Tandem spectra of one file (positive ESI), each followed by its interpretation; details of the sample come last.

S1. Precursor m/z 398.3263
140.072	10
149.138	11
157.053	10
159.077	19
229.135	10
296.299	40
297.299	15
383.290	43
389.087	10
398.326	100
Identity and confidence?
Ion formula probably C23H44NO4+. A better scan would help confirm this. Observed at 5.9 min.

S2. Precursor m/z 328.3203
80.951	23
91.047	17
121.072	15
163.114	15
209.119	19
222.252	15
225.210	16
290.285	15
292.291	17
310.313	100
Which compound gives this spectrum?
The ion is C20H42NO2+. Much of the strong signal is not assigned to this ion. Observed at 6.2 min.

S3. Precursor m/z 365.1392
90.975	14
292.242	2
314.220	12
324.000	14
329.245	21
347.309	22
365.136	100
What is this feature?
Ion formula probably C20H22NaO5+. Another ion of the same compound would help confirm this. Observed at 6.1 min.

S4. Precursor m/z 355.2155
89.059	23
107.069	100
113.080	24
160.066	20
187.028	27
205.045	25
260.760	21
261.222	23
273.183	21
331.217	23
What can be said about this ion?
Ion formula probably C16H35O6S+. Much of the strong signal is not assigned to this ion. Observed at 6.2 min.

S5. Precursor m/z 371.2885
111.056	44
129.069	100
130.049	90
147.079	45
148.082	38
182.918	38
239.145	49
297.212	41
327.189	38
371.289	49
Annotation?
Ion formula probably C20H39N2O4+. A better scan would help confirm this. Much of the strong signal is not assigned to this ion. Observed at 6.0 min.

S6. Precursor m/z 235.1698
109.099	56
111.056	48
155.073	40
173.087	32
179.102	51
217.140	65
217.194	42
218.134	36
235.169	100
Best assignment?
Ion formula probably C15H23O2+. A better scan would help confirm this. Much of the strong signal is not assigned to this ion. Observed at 6.1 min.

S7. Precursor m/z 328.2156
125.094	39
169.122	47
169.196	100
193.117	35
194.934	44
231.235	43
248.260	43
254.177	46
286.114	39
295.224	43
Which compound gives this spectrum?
Neutral losses: SO3 to 248.260. By mass alone: 169.196 C12H25+. Observed at 6.0 min.

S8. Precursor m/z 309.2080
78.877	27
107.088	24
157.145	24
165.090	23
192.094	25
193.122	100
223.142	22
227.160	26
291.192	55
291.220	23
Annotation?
Ion formula probably C18H29O4+. A better scan would help confirm this. Much of the strong signal is not assigned to this ion. Observed at 6.0 min.

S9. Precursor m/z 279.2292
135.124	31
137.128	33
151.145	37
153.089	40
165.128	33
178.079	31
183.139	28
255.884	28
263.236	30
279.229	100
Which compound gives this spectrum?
Ion formula probably C18H31O2+. A better scan would help confirm this. Much of the strong signal is not assigned to this ion. Observed at 6.1 min.

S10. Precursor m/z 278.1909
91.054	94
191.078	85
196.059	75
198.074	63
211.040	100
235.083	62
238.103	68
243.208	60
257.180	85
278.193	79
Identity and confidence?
Ion formula probably C20H24N+. A better scan would help confirm this. Much of the strong signal is not assigned to this ion. Observed at 6.0 min.

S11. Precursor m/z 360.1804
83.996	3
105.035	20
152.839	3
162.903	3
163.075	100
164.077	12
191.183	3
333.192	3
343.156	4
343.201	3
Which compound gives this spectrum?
The ion is C20H26NO5+. A better scan would help confirm this. Observed at 6.1 min.
Peak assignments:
105.035 C7H5O+
163.075 C10H11O2+
343.156 C20H23O5+

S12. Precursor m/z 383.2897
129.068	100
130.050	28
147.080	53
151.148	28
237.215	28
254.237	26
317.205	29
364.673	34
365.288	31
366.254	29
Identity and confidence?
The ion is C21H39N2O4+. A better scan would help confirm this. Much of the strong signal is not assigned to this ion. Observed at 6.0 min.

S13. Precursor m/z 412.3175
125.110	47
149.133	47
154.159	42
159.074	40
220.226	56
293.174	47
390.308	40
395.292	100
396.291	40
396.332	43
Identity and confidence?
Ion formula probably C22H42N3O4+. A better scan would help confirm this. Much of the strong signal is not assigned to this ion. Observed at 6.0 min.

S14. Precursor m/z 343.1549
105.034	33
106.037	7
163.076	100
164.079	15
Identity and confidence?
[M+H]+ of C20H22O5; best candidate, uncertain: Di(propylene glycol) dibenzoate, CC(COCC(C)OC(=O)c1ccccc1)OC(=O)c1ccccc1. A better scan would help confirm this. Observed at 6.3 min.
Candidates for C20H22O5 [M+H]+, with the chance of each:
Di(propylene glycol) dibenzoate, CC(COCC(C)OC(=O)c1ccccc1)OC(=O)c1ccccc1, p=0.55
2-(2-benzoyloxypropoxy)propyl benzoate, CC(COC(=O)c1ccccc1)OCC(C)OC(=O)c1ccccc1, p=0.07
3-(3-benzoyloxypropoxy)propyl benzoate, O=C(OCCCOCCCOC(=O)c1ccccc1)c1ccccc1, p=0.05
not listed, p=0.33
Peak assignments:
105.034 C7H5O+
163.076 C10H11O2+

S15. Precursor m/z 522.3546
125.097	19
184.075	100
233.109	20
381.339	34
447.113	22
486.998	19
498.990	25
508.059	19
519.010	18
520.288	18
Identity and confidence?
Ion formula probably C26H53NO7P+. Observed at 6.1 min.

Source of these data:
Sample origin: Homo sapiens
MS platform: maXis
Method: C18 positive ESI, maXis Q-TOF
Time: week 9
Treatment: personal products resumed
Material: skin swab, Armpit
Clinical group: healthy
Title: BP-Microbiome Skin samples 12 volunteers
